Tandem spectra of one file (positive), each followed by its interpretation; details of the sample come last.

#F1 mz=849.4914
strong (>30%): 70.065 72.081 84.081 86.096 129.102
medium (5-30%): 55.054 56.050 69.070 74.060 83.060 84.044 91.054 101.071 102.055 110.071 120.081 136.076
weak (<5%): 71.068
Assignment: Low-mass fragments fit 110.071 C5H8N3+, 102.055 C4H8NO2+, 101.071 C4H9N2O+, 91.054 C7H7+, 86.096 C5H12N+, 84.081 C5H10N+, 84.044 C4H6NO+, 83.060 C4H7N2+, 74.060 C3H8NO+, 72.081 C4H10N+, 70.065 C4H8N+, 69.070 C5H9+, 56.050 C3H6N+, 55.054 C4H7+. Possible markers: 110.071 (histidine immonium), 86.096 (leucine or isoleucine immonium), 84.081 (lysine or pipecolate immonium). No confident formula. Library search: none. Elutes at 5.3 min.

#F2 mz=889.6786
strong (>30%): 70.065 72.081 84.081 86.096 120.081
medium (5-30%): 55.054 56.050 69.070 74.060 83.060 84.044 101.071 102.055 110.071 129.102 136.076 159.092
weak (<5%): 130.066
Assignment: Low-mass fragments fit 159.092 C10H11N2+, 110.071 C5H8N3+, 102.055 C4H8NO2+, 101.071 C4H9N2O+, 86.096 C5H12N+, 84.081 C5H10N+, 84.044 C4H6NO+, 83.060 C4H7N2+, 74.060 C3H8NO+, 72.081 C4H10N+, 70.065 C4H8N+, 69.070 C5H9+, 56.050 C3H6N+, 55.054 C4H7+. Possible markers: 110.071 (histidine immonium), 86.096 (leucine or isoleucine immonium), 84.081 (lysine or pipecolate immonium). No confident formula. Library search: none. Elutes at 5.3 min.

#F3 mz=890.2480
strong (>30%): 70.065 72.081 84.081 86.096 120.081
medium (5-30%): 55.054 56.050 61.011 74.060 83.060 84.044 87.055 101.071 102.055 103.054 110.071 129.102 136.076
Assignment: Low-mass fragments fit 110.071 C5H8N3+, 103.054 C8H7+, 102.055 C4H8NO2+, 101.071 C4H9N2O+, 87.055 C3H7N2O+, 86.096 C5H12N+, 84.081 C5H10N+, 84.044 C4H6NO+, 83.060 C4H7N2+, 74.060 C3H8NO+, 72.081 C4H10N+, 70.065 C4H8N+, 56.050 C3H6N+, 55.054 C4H7+. Possible markers: 110.071 (histidine immonium), 86.096 (leucine or isoleucine immonium), 84.081 (lysine or pipecolate immonium). No confident formula. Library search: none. Elutes at 5.3 min.

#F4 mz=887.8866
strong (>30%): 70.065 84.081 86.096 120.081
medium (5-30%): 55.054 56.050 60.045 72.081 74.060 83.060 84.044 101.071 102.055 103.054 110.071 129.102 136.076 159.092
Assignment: Low-mass fragments fit 159.092 C10H11N2+, 110.071 C5H8N3+, 103.054 C8H7+, 102.055 C4H8NO2+, 101.071 C4H9N2O+, 86.096 C5H12N+, 84.081 C5H10N+, 84.044 C4H6NO+, 83.060 C4H7N2+, 74.060 C3H8NO+, 72.081 C4H10N+, 70.065 C4H8N+, 60.045 C2H6NO+, 56.050 C3H6N+, 55.054 C4H7+. Possible markers: 110.071 (histidine immonium), 86.096 (leucine or isoleucine immonium), 84.081 (lysine or pipecolate immonium). No confident formula. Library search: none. Elutes at 5.3 min.

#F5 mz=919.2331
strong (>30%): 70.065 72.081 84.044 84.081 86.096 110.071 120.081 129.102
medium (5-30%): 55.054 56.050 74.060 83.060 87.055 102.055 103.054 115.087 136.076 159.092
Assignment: Low-mass fragments fit 159.092 C10H11N2+, 115.087 C5H11N2O+, 110.071 C5H8N3+, 103.054 C8H7+, 102.055 C4H8NO2+, 87.055 C3H7N2O+, 86.096 C5H12N+, 84.081 C5H10N+, 84.044 C4H6NO+, 83.060 C4H7N2+, 74.060 C3H8NO+, 72.081 C4H10N+, 70.065 C4H8N+, 56.050 C3H6N+, 55.054 C4H7+. Possible markers: 110.071 (histidine immonium), 86.096 (leucine or isoleucine immonium), 84.081 (lysine or pipecolate immonium). No confident formula. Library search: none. Elutes at 5.3 min.

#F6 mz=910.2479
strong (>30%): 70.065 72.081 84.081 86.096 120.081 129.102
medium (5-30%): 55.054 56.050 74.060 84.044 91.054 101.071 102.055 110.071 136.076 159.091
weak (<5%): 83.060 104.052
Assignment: Low-mass fragments fit 159.091 C10H11N2+, 110.071 C5H8N3+, 102.055 C4H8NO2+, 101.071 C4H9N2O+, 91.054 C7H7+, 86.096 C5H12N+, 84.081 C5H10N+, 84.044 C4H6NO+, 74.060 C3H8NO+, 72.081 C4H10N+, 70.065 C4H8N+, 56.050 C3H6N+, 55.054 C4H7+. Possible markers: 110.071 (histidine immonium), 86.096 (leucine or isoleucine immonium), 84.081 (lysine or pipecolate immonium). No confident formula. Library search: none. Elutes at 5.3 min.

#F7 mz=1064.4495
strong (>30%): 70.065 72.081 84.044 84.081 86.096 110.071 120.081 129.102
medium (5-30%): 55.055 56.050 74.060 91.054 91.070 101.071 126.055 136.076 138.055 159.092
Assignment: Low-mass fragments fit 159.092 C10H11N2+, 138.055 C7H8NO2+, 126.055 C6H8NO2+, 110.071 C5H8N3+, 101.071 C4H9N2O+, 91.054 C7H7+, 86.096 C5H12N+, 84.081 C5H10N+, 84.044 C4H6NO+, 74.060 C3H8NO+, 72.081 C4H10N+, 70.065 C4H8N+, 56.050 C3H6N+, 55.055 C4H7+. Possible markers: 110.071 (histidine immonium), 86.096 (leucine or isoleucine immonium), 84.081 (lysine or pipecolate immonium). No confident formula. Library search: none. Elutes at 5.3 min.

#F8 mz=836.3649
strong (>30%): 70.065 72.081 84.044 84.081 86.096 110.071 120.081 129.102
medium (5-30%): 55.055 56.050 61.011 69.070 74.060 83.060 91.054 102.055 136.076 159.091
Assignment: Low-mass fragments fit 159.091 C10H11N2+, 110.071 C5H8N3+, 102.055 C4H8NO2+, 91.054 C7H7+, 86.096 C5H12N+, 84.081 C5H10N+, 84.044 C4H6NO+, 83.060 C4H7N2+, 74.060 C3H8NO+, 72.081 C4H10N+, 70.065 C4H8N+, 69.070 C5H9+, 56.050 C3H6N+, 55.055 C4H7+. Possible markers: 110.071 (histidine immonium), 86.096 (leucine or isoleucine immonium), 84.081 (lysine or pipecolate immonium). No confident formula. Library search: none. Elutes at 5.3 min.

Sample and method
Sample origin: Mus musculus
Instrument: Q Exactive
Study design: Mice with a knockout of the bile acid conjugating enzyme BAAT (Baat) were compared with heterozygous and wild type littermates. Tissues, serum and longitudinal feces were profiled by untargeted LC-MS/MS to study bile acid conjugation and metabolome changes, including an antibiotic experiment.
Extract: 70% methanol
Material: liver
Study: BAAT knockout mouse metabolome
Keywords: Mouse, bile acid, BAAT
